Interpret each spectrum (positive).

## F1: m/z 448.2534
(169.0857 610) [C9H13O3+]  (131.0704 268) [C6H11O3+]  (123.0804 294) [C8H11O+]  (115.0752 731) [C6H11O2+]  (113.0597 412) [C6H9O2+]  (111.0799 288) [C7H11O+]  (109.0646 336) [C7H9O+]  (101.0596 315) [C5H9O2+]  (99.0438 641) [C5H7O2+]  (97.0645 999) [C6H9O+]
Ion formula probably C21H38NO9+. Confidence 0.59. Observed at 126 s.

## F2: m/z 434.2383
(169.0862 202) [C9H13O3+]  (127.0755 266) [C7H11O2+]  (123.0806 293) [C8H11O+]  (115.0752 443) [C6H11O2+]  (113.0596 647) [C6H9O2+]  (111.0805 263) [C7H11O+]  (109.0648 248) [C7H9O+]  (101.0597 309) [C5H9O2+]  (99.0439 999) [C5H7O2+]  (97.0645 755) [C6H9O+]
Ion formula probably C20H36NO9+. Confidence 0.71. Observed at 127 s.

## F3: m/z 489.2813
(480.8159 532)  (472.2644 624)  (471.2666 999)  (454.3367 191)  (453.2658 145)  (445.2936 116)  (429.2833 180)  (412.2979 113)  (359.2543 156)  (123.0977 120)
Ion formula probably C26H42NaO7+. Observed at 129 s.

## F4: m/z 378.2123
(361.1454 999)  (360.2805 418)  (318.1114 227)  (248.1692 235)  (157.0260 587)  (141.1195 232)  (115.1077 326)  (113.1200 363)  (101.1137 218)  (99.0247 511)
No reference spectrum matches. No formula scored well. Observed at 134 s.

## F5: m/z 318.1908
(318.1894 107) [C15H28NO6+ (precursor)]  (300.0469 80)  (290.0645 269)  (289.0610 388)  (271.0503 98)  (157.0859 411) [C8H13O3+]  (115.0752 321) [C6H11O2+]  (101.0595 130) [C5H9O2+]  (99.0438 999) [C5H7O2+]  (97.0645 324) [C6H9O+]
Likely formula C15H24O6 ([M+NH4]+, ion C15H28NO6+). This scan alone may not settle the call. Confidence 0.87. Observed at 135 s.

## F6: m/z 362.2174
(169.0863 198) [C9H13O3+]  (157.0863 182) [C8H13O3+]  (131.0701 225) [C6H11O3+]  (123.0802 272) [C8H11O+]  (115.0753 394) [C6H11O2+]  (113.0597 486) [C6H9O2+]  (111.0804 249) [C7H11O+]  (101.0594 504) [C5H9O2+]  (99.0438 999) [C5H7O2+]  (97.0645 799) [C6H9O+]
Likely formula C17H28O7 ([M+NH4]+, ion C17H32NO7+). Confidence 0.77. Observed at 135 s.

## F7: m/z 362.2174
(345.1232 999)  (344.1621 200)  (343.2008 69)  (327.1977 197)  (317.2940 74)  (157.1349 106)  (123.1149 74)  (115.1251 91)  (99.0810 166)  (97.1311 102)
Composition C17H32NO7+; not identified further. This scan alone may not settle the call. Some main peaks are unassigned, so the spectrum may be mixed. Observed at 136 s.

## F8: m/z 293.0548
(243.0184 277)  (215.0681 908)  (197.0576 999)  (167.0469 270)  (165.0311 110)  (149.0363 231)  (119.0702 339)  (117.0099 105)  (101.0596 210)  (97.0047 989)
Likely inorganic or metal-containing ion. This scan alone may not settle the call. Confidence 0.78. Observed at 140 s.

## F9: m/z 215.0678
(215.0694 144) [C6H16O6P+ (precursor)]  (165.0310 65) [C5H10O4P+]  (137.0808 81)  (119.0702 409) [C5H11O3+]  (101.0595 224) [C5H9O2+]  (97.0047 999) [CH6O3P+]
Ion formula probably C6H16O6P+. Class: Organic phosphonic acids and derivatives. Confidence 0.68. Observed at 143 s.

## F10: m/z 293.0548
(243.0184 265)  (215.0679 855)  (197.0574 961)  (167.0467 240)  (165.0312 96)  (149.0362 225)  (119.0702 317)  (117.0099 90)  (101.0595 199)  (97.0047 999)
Likely inorganic or metal-containing ion. This scan alone may not settle the call. Confidence 0.78. Observed at 150 s.

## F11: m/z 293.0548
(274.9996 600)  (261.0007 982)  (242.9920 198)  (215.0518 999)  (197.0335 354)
Likely inorganic or metal-containing ion. This scan alone may not settle the call. Confidence 0.78. Observed at 151 s.

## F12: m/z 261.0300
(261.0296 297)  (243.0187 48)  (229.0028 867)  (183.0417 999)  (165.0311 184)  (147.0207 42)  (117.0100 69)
Likely metal adduct ion. Confidence 0.72. Observed at 151 s.

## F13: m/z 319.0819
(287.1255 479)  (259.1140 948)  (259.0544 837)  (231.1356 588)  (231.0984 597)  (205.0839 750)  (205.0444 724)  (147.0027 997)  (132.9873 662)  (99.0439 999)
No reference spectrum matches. No formula scored well. By mass alone: 99.0439 C5H7O2+. Observed at 158 s.

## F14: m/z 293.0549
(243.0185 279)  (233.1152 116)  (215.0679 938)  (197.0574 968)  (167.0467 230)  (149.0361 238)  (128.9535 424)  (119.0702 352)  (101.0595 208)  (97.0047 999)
Likely inorganic or metal-containing ion. This scan alone may not settle the call. Confidence 0.78. Observed at 160 s.

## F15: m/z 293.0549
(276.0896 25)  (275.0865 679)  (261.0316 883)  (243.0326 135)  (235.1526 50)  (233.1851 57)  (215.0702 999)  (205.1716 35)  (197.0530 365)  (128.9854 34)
Likely inorganic or metal-containing ion. This scan alone may not settle the call. Confidence 0.78. Observed at 160 s.

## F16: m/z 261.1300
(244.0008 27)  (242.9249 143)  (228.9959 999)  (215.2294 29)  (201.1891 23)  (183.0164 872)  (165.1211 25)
Ion formula probably C10H22NaO6+. This ion alone may not settle the call. Some main peaks are unassigned, so the spectrum may be mixed. Observed at 162 s.

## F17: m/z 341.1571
(341.1575 999) [C15H26NaO7+ (precursor)]  (267.1201 23) [C12H20NaO5+]  (253.1409 38) [C12H22NaO4+]  (253.1045 28) [C11H18NaO5+]  (209.0785 359) [C9H14NaO4+]  (197.0787 23) [C8H14NaO4+]  (183.0629 160) [C7H12NaO4+]  (181.0837 106) [C8H14NaO3+]  (171.1492 25)  (123.0416 49) [C5H8NaO2+]
Likely formula C15H26O7 ([M+Na]+, ion C15H26NaO7+). Confidence 0.76. Observed at 164 s.

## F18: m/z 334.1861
(302.1402 610)  (215.1278 451) [C11H19O4+]  (176.0662 377)  (169.0850 407) [C9H13O3+]  (157.0860 414) [C8H13O3+]  (115.0750 392) [C6H11O2+]  (113.0594 561) [C6H9O2+]  (101.0596 517) [C5H9O2+]  (99.0438 999) [C5H7O2+]  (97.0644 782) [C6H9O+]
Likely formula C15H24O7 ([M+NH4]+, ion C15H28NO7+). This scan alone may not settle the call. Confidence 0.75. Observed at 165 s.

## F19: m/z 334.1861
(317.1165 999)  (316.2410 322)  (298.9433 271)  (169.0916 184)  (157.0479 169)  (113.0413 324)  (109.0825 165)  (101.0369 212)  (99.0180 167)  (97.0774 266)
Composition C15H28NO7+; not identified further. This scan alone may not settle the call. Some main peaks are unassigned, so the spectrum may be mixed. Observed at 166 s.

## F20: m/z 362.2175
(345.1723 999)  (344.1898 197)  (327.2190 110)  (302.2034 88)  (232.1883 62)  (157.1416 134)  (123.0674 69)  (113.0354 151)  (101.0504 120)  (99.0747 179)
Ion formula probably C17H32NO7+. This scan alone may not settle the call. Some main peaks are unassigned, so the spectrum may be mixed. Observed at 174 s.

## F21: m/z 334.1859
(215.1288 181) [C11H19O4+]  (169.0857 401) [C9H13O3+]  (149.0596 204) [C9H9O2+]  (131.0700 659) [C6H11O3+]  (115.0753 334) [C6H11O2+]  (113.0595 525) [C6H9O2+]  (109.0652 179) [C7H9O+]  (101.0599 552) [C5H9O2+]  (99.0440 490) [C5H7O2+]  (97.0646 999) [C6H9O+]
Likely formula C15H24O7 ([M+NH4]+, ion C15H28NO7+). Confidence 0.77. Observed at 176 s.

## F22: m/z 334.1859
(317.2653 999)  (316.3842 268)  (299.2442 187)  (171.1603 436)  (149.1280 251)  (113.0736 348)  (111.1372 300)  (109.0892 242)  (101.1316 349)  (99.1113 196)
Composition C15H28NO7+; not identified further. This scan alone may not settle the call. Some main peaks are unassigned, so the spectrum may be mixed. Observed at 176 s.

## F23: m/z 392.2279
(149.0234 405) [C8H5O3+]  (141.0910 360) [C8H13O2+]  (131.0703 396) [C6H11O3+]  (123.0801 576) [C8H11O+]  (115.0755 477) [C6H11O2+]  (113.0597 938) [C6H9O2+]  (111.0441 295) [C6H7O2+]  (101.0597 498) [C5H9O2+]  (99.0438 999) [C5H7O2+]  (97.0646 890) [C6H9O+]
Ion formula probably C18H34NO8+. Confidence 0.64. Observed at 177 s.

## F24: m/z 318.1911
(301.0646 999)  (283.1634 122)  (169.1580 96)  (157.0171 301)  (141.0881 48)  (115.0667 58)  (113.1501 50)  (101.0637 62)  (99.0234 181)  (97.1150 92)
Composition C15H28NO6+; not identified further. This scan alone may not settle the call. Some main peaks are unassigned, so the spectrum may be mixed. Observed at 179 s.

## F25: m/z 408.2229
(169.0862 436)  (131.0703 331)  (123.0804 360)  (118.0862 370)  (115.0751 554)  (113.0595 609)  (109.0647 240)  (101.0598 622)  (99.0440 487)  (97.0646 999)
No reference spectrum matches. Ranked ion formulas (unconfirmed): C18H34NO9+ 0.55; C19H38NO4S2+ 0.16. Assuming C18H34NO9+: main product ions: 169.0862 C9H13O3+, 131.0703 C6H11O3+, 123.0804 C8H11O+, 115.0751 C6H11O2+, 113.0595 C6H9O2+, 109.0647 C7H9O+, 101.0598 C5H9O2+, 99.0440 C5H7O2+, 97.0646 C6H9O+. Observed at 180 s.

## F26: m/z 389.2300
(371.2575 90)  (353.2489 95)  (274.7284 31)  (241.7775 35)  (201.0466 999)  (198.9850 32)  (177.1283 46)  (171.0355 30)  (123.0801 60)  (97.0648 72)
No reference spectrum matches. No formula scored well. By mass alone: 123.0801 C8H11O+, 97.0648 C6H9O+. Observed at 181 s.

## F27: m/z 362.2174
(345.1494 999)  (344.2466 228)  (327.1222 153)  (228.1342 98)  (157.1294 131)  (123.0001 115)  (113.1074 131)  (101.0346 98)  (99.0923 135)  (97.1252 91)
Ion formula probably C17H32NO7+. This scan alone may not settle the call. Some main peaks are unassigned, so the spectrum may be mixed. Observed at 183 s.

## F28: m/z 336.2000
(318.2149 774)  (277.1407 459)  (205.0183 313)  (131.0706 999) [C6H11O3+]  (123.0805 740) [C8H11O+]  (115.0760 385) [C6H11O2+]  (113.0594 347) [C6H9O2+]  (101.0594 454) [C5H9O2+]  (99.0441 368) [C5H7O2+]  (97.0646 690) [C6H9O+]
Ion formula probably C15H30NO7+. This ion alone may not settle the call. Confidence 0.83. Observed at 183 s.

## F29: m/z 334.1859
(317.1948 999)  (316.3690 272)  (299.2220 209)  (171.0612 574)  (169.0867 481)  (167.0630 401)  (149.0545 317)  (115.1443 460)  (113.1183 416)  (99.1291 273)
Composition C15H28NO7+; not identified further. This scan alone may not settle the call. Some main peaks are unassigned, so the spectrum may be mixed. Observed at 186 s.

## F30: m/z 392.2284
(204.0470 680)  (203.0437 638)  (157.0861 238) [C8H13O3+]  (131.0702 263) [C6H11O3+]  (123.0805 390) [C8H11O+]  (115.0752 560) [C6H11O2+]  (113.0594 691) [C6H9O2+]  (101.0593 313) [C5H9O2+]  (99.0437 999) [C5H7O2+]  (97.0646 733) [C6H9O+]
Ion formula probably C18H34NO8+. Confidence 0.64. Observed at 188 s.

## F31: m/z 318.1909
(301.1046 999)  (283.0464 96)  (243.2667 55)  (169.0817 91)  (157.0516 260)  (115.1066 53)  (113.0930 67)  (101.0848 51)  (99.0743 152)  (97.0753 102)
Composition C15H28NO6+; not identified further. This scan alone may not settle the call. Some main peaks are unassigned, so the spectrum may be mixed. Observed at 190 s.

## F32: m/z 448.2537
(169.0859 879) [C9H13O3+]  (131.0702 274) [C6H11O3+]  (123.0805 246) [C8H11O+]  (115.0753 894) [C6H11O2+]  (113.0594 500) [C6H9O2+]  (111.0804 285) [C7H11O+]  (109.0648 356) [C7H9O+]  (101.0596 377) [C5H9O2+]  (99.0438 760) [C5H7O2+]  (97.0646 999) [C6H9O+]
Ion formula probably C21H38NO9+. Confidence 0.59. Observed at 191 s.

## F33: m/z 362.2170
(204.1804 293)  (157.0861 205) [C8H13O3+]  (131.0705 230) [C6H11O3+]  (123.0804 245) [C8H11O+]  (115.0752 381) [C6H11O2+]  (113.0595 443) [C6H9O2+]  (111.0800 231) [C7H11O+]  (101.0597 382) [C5H9O2+]  (99.0439 999) [C5H7O2+]  (97.0645 803) [C6H9O+]
Likely formula C17H28O7 ([M+NH4]+, ion C17H32NO7+). Confidence 0.77. Observed at 194 s.

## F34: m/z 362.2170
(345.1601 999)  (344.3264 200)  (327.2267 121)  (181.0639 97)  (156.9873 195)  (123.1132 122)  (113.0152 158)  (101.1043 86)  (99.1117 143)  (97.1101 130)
Composition C17H32NO7+; not identified further. This scan alone may not settle the call. Some main peaks are unassigned, so the spectrum may be mixed. Observed at 194 s.

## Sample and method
MS platform: LTQ Velos ETD
Run type: pooled QC
Method: LC-MS/MS lipidomics, positive mode
Study: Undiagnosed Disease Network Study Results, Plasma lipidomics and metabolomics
